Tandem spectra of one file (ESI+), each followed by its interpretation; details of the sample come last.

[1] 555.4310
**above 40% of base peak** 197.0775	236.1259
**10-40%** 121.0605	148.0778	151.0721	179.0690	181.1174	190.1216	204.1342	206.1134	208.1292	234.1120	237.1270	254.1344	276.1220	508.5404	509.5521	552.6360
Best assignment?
Unknown. It comes off at 9.7 min.

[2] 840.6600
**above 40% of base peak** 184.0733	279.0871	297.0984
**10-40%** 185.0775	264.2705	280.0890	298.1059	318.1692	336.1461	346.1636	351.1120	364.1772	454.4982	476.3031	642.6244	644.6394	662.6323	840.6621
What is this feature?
Unassigned. It comes off at 11.6 min.

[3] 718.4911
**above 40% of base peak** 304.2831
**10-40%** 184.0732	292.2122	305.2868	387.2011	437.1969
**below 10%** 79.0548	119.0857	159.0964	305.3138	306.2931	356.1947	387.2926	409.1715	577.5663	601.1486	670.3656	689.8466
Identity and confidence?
By mass alone: 119.0857 C9H11+, 79.0548 C6H7+. It comes off at 6.1 min.

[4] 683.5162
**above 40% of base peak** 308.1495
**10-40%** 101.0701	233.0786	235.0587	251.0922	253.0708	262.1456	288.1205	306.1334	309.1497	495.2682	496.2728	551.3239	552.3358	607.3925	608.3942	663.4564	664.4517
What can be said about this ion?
By mass alone: 101.0701 C4H9N2O+. It comes off at 10.5 min.

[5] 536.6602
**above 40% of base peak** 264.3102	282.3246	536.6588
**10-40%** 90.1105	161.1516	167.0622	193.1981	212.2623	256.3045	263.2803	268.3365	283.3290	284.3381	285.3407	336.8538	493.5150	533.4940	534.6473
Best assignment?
Not annotated. It comes off at 10.9 min.

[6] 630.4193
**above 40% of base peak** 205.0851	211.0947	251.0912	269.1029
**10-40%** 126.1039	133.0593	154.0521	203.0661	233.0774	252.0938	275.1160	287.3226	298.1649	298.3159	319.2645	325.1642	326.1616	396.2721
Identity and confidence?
No confident match or formula. It comes off at 9.4 min.

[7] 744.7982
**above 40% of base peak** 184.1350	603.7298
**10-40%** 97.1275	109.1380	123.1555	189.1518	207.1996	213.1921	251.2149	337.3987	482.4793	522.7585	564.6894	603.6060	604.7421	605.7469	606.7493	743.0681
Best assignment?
Unknown. It comes off at 12.4 min.

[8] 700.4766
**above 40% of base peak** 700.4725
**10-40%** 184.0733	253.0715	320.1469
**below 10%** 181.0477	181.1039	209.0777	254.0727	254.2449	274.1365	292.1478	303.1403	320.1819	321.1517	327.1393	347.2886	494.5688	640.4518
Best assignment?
Neutral losses: C2H4O2 to 640.4518. It comes off at 10.6 min.

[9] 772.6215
**above 40% of base peak** 184.0725 [C5H15NO4P+]
**10-40%** 185.0734	264.2672 [C18H34N+]	334.1708	494.5648 [C34H72N+]	574.5562 [C38H72NO2+ (loss of C6H15O5P)]	627.5279
**below 10%** 146.9797	203.1744	242.1562	253.0638	265.2743	295.1135	562.5557 [C37H72NO2+]	593.5724	629.5415	633.5789 [C41H77O4+ (loss of C3H10NO3P)]	714.4730
What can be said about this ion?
Likely the lipid PC O-36:2 (C44H86NO7P, [M+H]+). (p = 0.76). It comes off at 10.2 min.

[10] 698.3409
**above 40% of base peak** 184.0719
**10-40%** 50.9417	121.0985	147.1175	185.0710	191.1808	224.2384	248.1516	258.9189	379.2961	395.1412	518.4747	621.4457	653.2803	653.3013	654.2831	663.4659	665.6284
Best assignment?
Neutral losses: C2H7N to 653.2803. By mass alone: 147.1175 C11H15+. It comes off at 9.4 min.

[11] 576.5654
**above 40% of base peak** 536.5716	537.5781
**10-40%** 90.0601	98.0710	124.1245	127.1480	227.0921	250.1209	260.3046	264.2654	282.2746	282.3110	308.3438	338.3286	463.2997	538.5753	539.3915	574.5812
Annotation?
By mass alone: 127.1480 C9H19+. It comes off at 12.5 min.

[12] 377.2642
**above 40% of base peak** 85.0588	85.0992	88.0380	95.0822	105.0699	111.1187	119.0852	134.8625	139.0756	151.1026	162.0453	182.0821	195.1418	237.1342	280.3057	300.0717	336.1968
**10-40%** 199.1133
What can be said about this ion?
By mass alone: 119.0852 C9H11+, 105.0699 C8H9+. It comes off at 8.0 min.

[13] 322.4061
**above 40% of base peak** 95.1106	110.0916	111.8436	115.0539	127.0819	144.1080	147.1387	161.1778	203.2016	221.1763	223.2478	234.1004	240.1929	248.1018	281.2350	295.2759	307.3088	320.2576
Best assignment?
By mass alone: 115.0539 C9H7+. It comes off at 11.2 min.

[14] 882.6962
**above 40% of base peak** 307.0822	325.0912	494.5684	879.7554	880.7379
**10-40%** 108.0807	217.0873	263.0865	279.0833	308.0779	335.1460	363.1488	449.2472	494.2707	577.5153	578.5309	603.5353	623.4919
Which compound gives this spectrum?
By mass alone: 108.0807 C7H10N+. It comes off at 12.0 min.

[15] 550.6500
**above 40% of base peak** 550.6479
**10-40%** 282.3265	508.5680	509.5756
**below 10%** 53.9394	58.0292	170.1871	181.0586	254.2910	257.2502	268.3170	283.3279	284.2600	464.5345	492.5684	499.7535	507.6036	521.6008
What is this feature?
By mass alone: 58.0292 C2H4NO+. It comes off at 12.3 min.

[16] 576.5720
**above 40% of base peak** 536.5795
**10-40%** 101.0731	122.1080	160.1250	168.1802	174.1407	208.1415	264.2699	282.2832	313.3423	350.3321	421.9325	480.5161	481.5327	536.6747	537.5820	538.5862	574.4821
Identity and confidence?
Ion formula probably C38H74NO2+. Some main peaks are unassigned, so the spectrum may be mixed. It comes off at 12.6 min.

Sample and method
Study organism: Pseudomonas aeruginosa group
MS platform: maXis
Setting: pH 7.5
Material: sputum culture in artificial CF medium
Project: WinCF pH Experiments
